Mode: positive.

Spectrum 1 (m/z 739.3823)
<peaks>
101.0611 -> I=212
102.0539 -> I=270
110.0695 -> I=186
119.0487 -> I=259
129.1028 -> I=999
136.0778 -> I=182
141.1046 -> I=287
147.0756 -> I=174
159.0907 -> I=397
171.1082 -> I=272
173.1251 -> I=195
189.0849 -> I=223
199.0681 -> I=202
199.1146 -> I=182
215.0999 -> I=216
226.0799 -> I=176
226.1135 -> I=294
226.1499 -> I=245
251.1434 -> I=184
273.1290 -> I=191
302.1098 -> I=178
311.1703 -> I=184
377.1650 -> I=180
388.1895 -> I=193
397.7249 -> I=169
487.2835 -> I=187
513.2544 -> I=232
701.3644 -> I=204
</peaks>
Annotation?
Fragments with one fitting formula: 147.0756 C5H11N2O3+, 102.0539 C4H8NO2+. No confident formula. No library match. RT 251 s.

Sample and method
Sample origin: Homo sapiens
Mass spectrometer: maXis
Material: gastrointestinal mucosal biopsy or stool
Method: aqueous extract, maXis
Title: Human dataset
Tags: Human, Gastrointestinal tract
